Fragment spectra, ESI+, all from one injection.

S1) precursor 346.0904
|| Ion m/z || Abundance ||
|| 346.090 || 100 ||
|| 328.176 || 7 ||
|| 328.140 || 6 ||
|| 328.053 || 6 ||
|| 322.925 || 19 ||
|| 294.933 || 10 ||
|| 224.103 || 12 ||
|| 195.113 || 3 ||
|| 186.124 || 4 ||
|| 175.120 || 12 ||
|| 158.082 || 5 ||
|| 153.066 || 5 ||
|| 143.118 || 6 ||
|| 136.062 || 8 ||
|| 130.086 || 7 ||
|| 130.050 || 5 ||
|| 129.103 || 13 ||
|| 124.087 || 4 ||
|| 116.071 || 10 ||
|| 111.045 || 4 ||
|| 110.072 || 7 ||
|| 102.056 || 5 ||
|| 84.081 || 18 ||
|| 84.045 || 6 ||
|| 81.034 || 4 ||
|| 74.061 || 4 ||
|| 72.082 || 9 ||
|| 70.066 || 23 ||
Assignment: By mass alone: 158.082 C7H12NO3+, 143.118 C7H15N2O+, 136.062 C5H6N5+, 130.086 C6H12NO2+, 130.050 C5H8NO3+, 129.103 C6H13N2O+, 124.087 C6H10N3+, 116.071 C5H10NO2+, 111.045 C6H7O2+, 102.056 C4H8NO2+, 84.081 C5H10N+, 84.045 C4H6NO+, 81.034 C5H5O+, 74.061 C3H8NO+, 72.082 C4H10N+, 70.066 C4H8N+. Possible markers: 136.062 (protonated adenine), 84.081 (lysine or pipecolate immonium), 84.045 (glutamate or glutamine fragment). Retention time: 19 s.

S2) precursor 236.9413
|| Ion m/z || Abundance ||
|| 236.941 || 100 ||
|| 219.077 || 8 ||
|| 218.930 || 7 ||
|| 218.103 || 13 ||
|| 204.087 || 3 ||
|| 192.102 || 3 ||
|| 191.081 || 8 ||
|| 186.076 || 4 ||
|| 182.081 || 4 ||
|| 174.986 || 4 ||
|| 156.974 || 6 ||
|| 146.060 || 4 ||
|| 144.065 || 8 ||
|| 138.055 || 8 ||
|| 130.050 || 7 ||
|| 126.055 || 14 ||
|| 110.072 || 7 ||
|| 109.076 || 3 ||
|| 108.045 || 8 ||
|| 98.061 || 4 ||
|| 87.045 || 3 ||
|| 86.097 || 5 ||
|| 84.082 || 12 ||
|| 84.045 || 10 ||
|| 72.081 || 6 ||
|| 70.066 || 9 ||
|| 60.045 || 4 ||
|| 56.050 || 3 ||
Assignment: Precursor loses H2O to 218.930, HPO3 to 156.974. Retention time: 21 s.

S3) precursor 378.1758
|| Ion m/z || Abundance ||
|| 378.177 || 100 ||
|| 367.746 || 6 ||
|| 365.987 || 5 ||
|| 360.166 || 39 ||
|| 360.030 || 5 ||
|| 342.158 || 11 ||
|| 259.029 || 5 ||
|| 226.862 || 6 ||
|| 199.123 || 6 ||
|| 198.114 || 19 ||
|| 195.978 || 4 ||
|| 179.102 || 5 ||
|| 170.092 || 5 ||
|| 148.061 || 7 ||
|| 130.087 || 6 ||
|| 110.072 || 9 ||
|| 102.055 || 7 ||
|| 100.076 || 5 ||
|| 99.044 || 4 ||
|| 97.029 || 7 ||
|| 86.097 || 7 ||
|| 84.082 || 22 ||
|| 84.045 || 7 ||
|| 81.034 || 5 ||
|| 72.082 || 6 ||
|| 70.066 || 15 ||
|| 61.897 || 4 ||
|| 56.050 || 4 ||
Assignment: Best ion formula, uncertain: C15H25N5NaO5+. Another ion of the same compound would help confirm this. Retention time: 22 s.
Fragment ions: 378.177 = precursor; 360.166 = C15H23N5NaO4+; 199.123 = C13H15N2+; 198.114 = C10H16NO3+; 170.092 = C7H12N3O2+; 130.087 = C6H12NO2+; 110.072 = C5H8N3+; 102.055 = C4H8NO2+; 100.076 = C5H10NO+; 99.044 = C5H7O2+; 97.029 = C5H5O2+; 86.097 = C5H12N+; 84.082 = C5H10N+; 84.045 = C4H6NO+; 81.034 = C5H5O+; 72.082 = C4H10N+; 70.066 = C4H8N+; 56.050 = C3H6N+

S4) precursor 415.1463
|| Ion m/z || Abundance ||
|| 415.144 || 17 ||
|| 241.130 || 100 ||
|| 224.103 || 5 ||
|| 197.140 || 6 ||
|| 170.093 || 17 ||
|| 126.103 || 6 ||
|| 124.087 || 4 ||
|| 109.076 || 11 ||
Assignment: Formula candidates: C16H23N4O9+ (86% of fragment height). The first would be C16H22N4O9 as [M+H]+. Assuming C16H23N4O9+: main product ions: 224.103 C10H14N3O3+, 197.140 C9H17N4O+, 170.093 C7H12N3O2+, 126.103 C6H12N3+, 124.087 C6H10N3+, 109.076 C6H9N2+. Retention time: 22 s.

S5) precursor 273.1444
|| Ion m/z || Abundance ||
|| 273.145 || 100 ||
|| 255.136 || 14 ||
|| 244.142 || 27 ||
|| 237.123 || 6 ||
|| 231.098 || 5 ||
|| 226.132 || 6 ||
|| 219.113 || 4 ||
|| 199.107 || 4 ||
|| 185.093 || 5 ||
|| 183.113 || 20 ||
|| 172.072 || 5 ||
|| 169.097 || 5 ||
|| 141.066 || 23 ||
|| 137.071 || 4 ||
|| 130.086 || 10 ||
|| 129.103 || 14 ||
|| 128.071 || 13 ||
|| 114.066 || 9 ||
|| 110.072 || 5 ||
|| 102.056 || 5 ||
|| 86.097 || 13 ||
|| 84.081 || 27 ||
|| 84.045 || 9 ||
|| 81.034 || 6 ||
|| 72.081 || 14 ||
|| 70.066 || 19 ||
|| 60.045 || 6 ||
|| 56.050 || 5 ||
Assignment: Best ion formula, uncertain: C12H21N2O5+. Retention time: 25 s.
Fragment ions: 273.145 = precursor; 255.136 = C12H19N2O4+; 237.123 = C12H17N2O3+; 231.098 = C9H15N2O5+; 226.132 = C11H18N2O3+•; 219.113 = C12H15N2O2+; 199.107 = C9H15N2O3+; 185.093 = C8H13N2O3+; 183.113 = C9H15N2O2+; 169.097 = C8H13N2O2+; 141.066 = C6H9N2O2+; 137.071 = C7H9N2O+; 130.086 = C6H12NO2+; 129.103 = C6H13N2O+; 128.071 = C6H10NO2+; 102.056 = C4H8NO2+; 86.097 = C5H12N+; 84.081 = C5H10N+; 84.045 = C4H6NO+; 81.034 = C5H5O+; 72.081 = C4H10N+; 70.066 = C4H8N+; 60.045 = C2H6NO+; 56.050 = C3H6N+

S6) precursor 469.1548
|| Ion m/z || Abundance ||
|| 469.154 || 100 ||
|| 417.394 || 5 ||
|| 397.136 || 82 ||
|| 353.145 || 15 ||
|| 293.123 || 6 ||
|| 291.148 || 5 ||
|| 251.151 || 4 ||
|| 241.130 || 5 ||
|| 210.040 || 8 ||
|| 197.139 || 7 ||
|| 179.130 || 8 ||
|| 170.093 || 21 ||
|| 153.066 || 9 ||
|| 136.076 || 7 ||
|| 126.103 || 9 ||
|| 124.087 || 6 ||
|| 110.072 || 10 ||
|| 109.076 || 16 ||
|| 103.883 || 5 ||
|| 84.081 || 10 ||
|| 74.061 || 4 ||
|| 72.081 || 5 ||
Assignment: By mass alone: 170.093 C7H12N3O2+, 136.076 C8H10NO+, 124.087 C6H10N3+, 109.076 C6H9N2+, 84.081 C5H10N+, 72.081 C4H10N+. Formula candidates: C23H25N4O5S+ (93% of fragment height). Retention time: 27 s.

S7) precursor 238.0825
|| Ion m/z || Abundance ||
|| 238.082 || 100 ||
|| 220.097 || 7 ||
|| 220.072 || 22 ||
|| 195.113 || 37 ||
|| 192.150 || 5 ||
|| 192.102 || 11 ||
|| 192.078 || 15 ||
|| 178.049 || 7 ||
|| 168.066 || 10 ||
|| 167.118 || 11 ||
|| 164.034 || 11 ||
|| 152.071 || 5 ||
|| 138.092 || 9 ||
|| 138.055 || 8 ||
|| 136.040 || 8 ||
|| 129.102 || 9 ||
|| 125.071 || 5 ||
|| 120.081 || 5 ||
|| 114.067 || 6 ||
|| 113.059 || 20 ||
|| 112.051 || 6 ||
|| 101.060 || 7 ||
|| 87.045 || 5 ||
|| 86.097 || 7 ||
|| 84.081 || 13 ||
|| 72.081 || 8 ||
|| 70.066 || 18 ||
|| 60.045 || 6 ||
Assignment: Precursor loses H2O to 220.072, CH2O2 to 192.078. By mass alone: 152.071 C8H10NO2+, 138.092 C8H12NO+, 125.071 C6H9N2O+, 120.081 C8H10N+, 114.067 C4H8N3O+, 101.060 C5H9O2+, 87.045 C4H7O2+, 86.097 C5H12N+, 84.081 C5H10N+, 72.081 C4H10N+, 70.066 C4H8N+, 60.045 C2H6NO+. Possible markers: 86.097 (leucine or isoleucine immonium), 84.081 (lysine or pipecolate immonium), 70.066 (proline immonium). Retention time: 28 s.

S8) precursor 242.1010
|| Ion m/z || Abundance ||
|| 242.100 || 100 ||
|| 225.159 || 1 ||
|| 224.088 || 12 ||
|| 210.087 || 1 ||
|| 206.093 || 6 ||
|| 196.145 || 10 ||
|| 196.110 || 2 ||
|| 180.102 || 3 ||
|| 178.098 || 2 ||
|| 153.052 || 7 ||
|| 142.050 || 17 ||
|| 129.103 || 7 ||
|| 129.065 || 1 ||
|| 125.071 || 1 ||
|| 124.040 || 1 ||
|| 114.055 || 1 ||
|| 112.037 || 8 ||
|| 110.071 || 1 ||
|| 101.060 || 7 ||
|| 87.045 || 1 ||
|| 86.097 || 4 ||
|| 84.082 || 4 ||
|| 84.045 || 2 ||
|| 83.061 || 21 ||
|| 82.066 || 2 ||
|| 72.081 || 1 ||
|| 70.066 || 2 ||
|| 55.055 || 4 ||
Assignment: Composition C9H17NNaO5+; not identified further. This scan alone may not settle the call. Retention time: 32 s.

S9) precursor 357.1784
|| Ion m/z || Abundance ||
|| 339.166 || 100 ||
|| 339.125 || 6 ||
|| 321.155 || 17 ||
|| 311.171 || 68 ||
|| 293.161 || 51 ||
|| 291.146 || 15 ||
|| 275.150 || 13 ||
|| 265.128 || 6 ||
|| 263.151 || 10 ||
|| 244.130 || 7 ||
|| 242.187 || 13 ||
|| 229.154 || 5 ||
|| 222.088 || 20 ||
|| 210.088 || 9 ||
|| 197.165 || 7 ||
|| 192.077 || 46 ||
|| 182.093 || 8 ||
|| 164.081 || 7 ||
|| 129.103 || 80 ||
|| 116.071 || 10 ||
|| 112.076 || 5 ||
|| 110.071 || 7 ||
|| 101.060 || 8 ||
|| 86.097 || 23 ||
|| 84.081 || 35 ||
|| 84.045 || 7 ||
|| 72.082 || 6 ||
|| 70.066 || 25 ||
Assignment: Best ion formula, uncertain: C15H25N4O6+. The call may need more than this one scan. Retention time: 32 s.
Fragment ions: 339.166 = C15H23N4O5+; 321.155 = C15H21N4O4+; 311.171 = C14H23N4O4+; 293.161 = C14H21N4O3+; 291.146 = C14H19N4O3+; 244.130 = C10H18N3O4+; 242.187 = C12H24N3O2+; 229.154 = C11H21N2O3+; 222.088 = C10H12N3O3+; 210.088 = C9H12N3O3+; 197.165 = C11H21N2O+; 192.077 = C9H10N3O2+; 182.093 = C8H12N3O2+; 164.081 = C8H10N3O+; 129.103 = C6H13N2O+; 116.071 = C5H10NO2+; 112.076 = C6H10NO+; 110.071 = C5H8N3+; 101.060 = C5H9O2+; 86.097 = C5H12N+; 84.081 = C5H10N+; 84.045 = C4H6NO+; 72.082 = C4H10N+; 70.066 = C4H8N+

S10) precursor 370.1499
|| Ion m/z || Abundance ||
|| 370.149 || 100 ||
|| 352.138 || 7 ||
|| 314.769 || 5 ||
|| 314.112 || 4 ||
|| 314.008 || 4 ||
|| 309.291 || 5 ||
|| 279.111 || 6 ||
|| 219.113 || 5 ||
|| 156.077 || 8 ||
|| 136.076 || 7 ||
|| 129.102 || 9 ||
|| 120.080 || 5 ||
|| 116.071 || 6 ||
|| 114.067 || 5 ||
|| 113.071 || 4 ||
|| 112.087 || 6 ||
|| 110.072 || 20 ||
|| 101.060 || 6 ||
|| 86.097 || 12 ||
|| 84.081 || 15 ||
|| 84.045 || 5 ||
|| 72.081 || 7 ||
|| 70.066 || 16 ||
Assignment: By mass alone: 156.077 C6H10N3O2+, 136.076 C8H10NO+, 116.071 C5H10NO2+, 114.067 C4H8N3O+, 113.071 C5H9N2O+, 112.087 C5H10N3+, 110.072 C5H8N3+, 101.060 C5H9O2+, 86.097 C5H12N+, 84.081 C5H10N+, 84.045 C4H6NO+, 72.081 C4H10N+, 70.066 C4H8N+. Possible markers: 136.076 (tyrosine immonium), 110.072 (histidine immonium), 86.097 (leucine or isoleucine immonium). Retention time: 33 s.

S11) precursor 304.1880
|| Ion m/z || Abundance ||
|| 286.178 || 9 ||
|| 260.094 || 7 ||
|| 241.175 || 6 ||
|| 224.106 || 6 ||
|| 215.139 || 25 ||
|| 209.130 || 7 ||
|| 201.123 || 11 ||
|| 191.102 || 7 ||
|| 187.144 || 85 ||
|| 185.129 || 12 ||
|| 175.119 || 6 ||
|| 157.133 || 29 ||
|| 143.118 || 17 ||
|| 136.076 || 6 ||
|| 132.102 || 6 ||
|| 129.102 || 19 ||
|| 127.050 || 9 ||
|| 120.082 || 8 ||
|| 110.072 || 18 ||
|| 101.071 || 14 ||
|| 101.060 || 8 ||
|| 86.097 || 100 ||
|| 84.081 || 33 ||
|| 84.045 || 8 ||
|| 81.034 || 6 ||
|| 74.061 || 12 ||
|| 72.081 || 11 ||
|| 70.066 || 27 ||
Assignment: Best ion formula, uncertain: C13H26N3O5+. This scan alone may not settle the call. Retention time: 34 s.
Possible structures for C13H25N3O5 [M+H]+ (probability): Thr-Leu-Ala, CC(C)CC(NC(=O)C(N)C(C)O)C(=O)NC(C)C(=O)O 0.13; Thr-Ile-Ala, CCC(C)C(NC(=O)C(N)C(C)O)C(=O)NC(C)C(=O)O 0.05; not listed 0.82
Fragment ions: 286.178 = C13H24N3O4+; 215.139 = C10H19N2O3+; 191.102 = C7H15N2O4+; 187.144 = C9H19N2O2+; 185.129 = C9H17N2O2+; 157.133 = C8H17N2O+; 143.118 = C7H15N2O+; 136.076 = C8H10NO+; 132.102 = C6H14NO2+; 129.102 = C6H13N2O+; 127.050 = C5H7N2O2+; 120.082 = C8H10N+; 110.072 = C5H8N3+; 101.071 = C4H9N2O+; 101.060 = C5H9O2+; 86.097 = C5H12N+; 84.081 = C5H10N+; 84.045 = C4H6NO+; 81.034 = C5H5O+; 74.061 = C3H8NO+; 72.081 = C4H10N+; 70.066 = C4H8N+

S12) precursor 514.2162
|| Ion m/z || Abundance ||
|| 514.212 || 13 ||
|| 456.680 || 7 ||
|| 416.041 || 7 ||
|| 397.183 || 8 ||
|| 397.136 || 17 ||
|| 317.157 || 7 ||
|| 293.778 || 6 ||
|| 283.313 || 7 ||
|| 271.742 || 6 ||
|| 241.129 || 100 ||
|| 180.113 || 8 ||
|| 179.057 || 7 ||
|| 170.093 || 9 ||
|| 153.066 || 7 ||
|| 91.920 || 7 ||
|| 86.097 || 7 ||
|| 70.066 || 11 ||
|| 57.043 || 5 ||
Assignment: By mass alone: 170.093 C7H12N3O2+, 86.097 C5H12N+, 70.066 C4H8N+. Formula candidates: C24H33N3NaO8+ (60% of fragment height). Retention time: 35 s.

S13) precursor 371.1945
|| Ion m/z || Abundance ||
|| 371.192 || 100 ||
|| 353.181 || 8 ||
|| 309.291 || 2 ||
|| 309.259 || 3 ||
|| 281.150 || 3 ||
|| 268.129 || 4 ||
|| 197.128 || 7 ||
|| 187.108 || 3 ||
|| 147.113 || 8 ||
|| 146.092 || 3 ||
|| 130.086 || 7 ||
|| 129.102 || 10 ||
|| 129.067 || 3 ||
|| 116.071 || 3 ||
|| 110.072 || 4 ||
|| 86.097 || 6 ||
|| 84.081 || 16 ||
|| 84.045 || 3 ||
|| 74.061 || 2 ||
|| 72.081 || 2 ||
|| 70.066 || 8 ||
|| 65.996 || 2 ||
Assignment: By mass alone: 147.113 C6H15N2O2+, 129.067 C5H9N2O2+, 116.071 C5H10NO2+, 86.097 C5H12N+, 84.081 C5H10N+, 84.045 C4H6NO+, 72.081 C4H10N+, 70.066 C4H8N+. Possible markers: 86.097 (leucine or isoleucine immonium), 84.081 (lysine or pipecolate immonium), 84.045 (glutamate or glutamine fragment). Retention time: 36 s.

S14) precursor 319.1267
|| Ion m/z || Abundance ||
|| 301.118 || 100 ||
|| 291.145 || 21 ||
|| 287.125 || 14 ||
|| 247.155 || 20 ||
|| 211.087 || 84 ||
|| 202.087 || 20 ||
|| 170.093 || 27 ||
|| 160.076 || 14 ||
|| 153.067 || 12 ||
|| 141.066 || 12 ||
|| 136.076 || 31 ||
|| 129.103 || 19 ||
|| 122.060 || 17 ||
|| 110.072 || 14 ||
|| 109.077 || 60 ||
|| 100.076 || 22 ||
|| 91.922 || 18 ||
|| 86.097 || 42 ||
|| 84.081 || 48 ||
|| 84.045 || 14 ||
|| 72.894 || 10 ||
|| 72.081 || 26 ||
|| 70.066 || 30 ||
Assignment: By mass alone: 153.067 C7H9N2O2+, 141.066 C6H9N2O2+, 136.076 C8H10NO+, 129.103 C6H13N2O+, 122.060 C7H8NO+, 109.077 C6H9N2+, 100.076 C5H10NO+, 86.097 C5H12N+, 84.081 C5H10N+, 84.045 C4H6NO+, 72.081 C4H10N+, 70.066 C4H8N+. Possible markers: 136.076 (tyrosine immonium), 86.097 (leucine or isoleucine immonium), 84.081 (lysine or pipecolate immonium). Retention time: 37 s.

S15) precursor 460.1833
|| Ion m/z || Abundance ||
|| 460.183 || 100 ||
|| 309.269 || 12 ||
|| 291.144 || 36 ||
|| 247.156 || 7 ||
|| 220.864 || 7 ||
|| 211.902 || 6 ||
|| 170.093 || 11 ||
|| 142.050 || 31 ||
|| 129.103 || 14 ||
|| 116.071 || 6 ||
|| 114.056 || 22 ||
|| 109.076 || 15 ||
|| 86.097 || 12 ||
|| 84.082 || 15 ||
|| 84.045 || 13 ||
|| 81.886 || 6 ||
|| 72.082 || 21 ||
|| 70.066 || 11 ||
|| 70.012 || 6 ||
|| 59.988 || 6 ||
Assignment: By mass alone: 142.050 C6H8NO3+, 129.103 C6H13N2O+, 116.071 C5H10NO2+, 114.056 C5H8NO2+, 109.076 C6H9N2+, 86.097 C5H12N+, 84.082 C5H10N+, 84.045 C4H6NO+, 72.082 C4H10N+, 70.066 C4H8N+. Possible markers: 86.097 (leucine or isoleucine immonium), 84.082 (lysine or pipecolate immonium), 84.045 (glutamate or glutamine fragment). Formula candidates: C21H26N5O7+ (76% of fragment height). Retention time: 38 s.

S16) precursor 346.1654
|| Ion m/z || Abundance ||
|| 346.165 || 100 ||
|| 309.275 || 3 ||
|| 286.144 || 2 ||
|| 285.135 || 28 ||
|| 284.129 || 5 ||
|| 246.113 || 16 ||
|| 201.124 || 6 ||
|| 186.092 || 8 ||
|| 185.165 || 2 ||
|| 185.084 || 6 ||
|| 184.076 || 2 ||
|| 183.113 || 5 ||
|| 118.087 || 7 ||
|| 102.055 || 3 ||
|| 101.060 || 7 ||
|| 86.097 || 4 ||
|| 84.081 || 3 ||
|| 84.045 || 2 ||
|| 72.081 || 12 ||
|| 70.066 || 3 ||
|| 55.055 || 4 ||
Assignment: Formula candidates: C19H24NO5+ (83% of fragment height). Assuming C19H24NO5+: fragment formulas: 286.144 C17H20NO3+, 284.129 C17H18NO3+, 246.113 C14H16NO3+, 186.092 C12H12NO+, 184.076 C12H10NO+, 101.060 C5H9O2+, 55.055 C4H7+. Retention time: 44 s.

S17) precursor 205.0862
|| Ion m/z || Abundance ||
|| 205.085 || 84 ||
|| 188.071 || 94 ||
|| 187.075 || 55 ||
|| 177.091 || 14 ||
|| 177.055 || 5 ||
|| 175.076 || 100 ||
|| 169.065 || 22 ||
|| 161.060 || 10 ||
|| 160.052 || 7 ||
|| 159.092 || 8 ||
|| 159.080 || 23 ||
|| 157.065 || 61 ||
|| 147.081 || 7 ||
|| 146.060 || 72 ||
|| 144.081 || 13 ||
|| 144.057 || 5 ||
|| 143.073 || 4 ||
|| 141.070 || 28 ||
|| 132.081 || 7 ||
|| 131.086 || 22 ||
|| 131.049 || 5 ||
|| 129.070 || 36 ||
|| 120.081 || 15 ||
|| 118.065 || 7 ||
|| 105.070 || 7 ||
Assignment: Precursor loses H2O to 187.075, CH2O to 175.076, CH2O2 to 159.080, CH2O2 + H2O to 141.070. By mass alone: 159.092 C10H11N2+, 144.081 C10H10N+, 141.070 C11H9+, 132.081 C9H10N+, 131.086 C10H11+, 129.070 C10H9+, 105.070 C8H9+. Retention time: 45 s.

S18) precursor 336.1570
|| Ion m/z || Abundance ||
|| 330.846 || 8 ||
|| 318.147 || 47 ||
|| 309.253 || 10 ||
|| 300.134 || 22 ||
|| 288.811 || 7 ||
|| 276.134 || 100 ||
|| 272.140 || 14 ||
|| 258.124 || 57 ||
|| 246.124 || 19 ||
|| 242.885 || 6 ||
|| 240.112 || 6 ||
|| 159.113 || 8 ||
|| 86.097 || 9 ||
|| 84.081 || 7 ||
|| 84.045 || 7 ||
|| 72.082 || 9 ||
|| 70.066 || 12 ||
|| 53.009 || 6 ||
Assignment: C16H22N3O5+; most likely C16H21N3O5 as [M+H]+. No structure assigned. This scan alone may not settle the call. Retention time: 55 s.
Fragment ions: 318.147 = C16H20N3O4+; 300.134 = C16H18N3O3+; 276.134 = C14H18N3O3+; 272.140 = C15H18N3O2+; 258.124 = C14H16N3O2+; 246.124 = C13H16N3O2+; 159.113 = C7H15N2O2+; 86.097 = C5H12N+; 84.081 = C5H10N+; 84.045 = C4H6NO+; 72.082 = C4H10N+; 70.066 = C4H8N+

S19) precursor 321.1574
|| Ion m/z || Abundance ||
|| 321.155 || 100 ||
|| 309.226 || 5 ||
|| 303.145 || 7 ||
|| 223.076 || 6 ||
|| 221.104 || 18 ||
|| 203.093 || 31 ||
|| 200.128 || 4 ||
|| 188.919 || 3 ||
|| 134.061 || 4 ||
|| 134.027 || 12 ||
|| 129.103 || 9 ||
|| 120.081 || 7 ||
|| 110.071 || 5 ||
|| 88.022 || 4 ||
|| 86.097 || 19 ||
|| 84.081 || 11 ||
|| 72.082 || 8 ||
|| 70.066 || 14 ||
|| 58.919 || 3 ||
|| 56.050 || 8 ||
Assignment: By mass alone: 129.103 C6H13N2O+, 120.081 C8H10N+, 110.071 C5H8N3+, 86.097 C5H12N+, 84.081 C5H10N+, 72.082 C4H10N+, 70.066 C4H8N+, 56.050 C3H6N+. Possible markers: 120.081 (phenylalanine immonium), 110.071 (histidine immonium), 86.097 (leucine or isoleucine immonium). Retention time: 126 s.

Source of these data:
Species: Homo sapiens
Instrument: Q Exactive
Extract: methanol-water (1:1)
Material: feces
Clinical group: rheumatoid arthritis
Method: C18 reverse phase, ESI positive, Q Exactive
Time: visit T3
Treatment: anti-inflammatory diet
Project: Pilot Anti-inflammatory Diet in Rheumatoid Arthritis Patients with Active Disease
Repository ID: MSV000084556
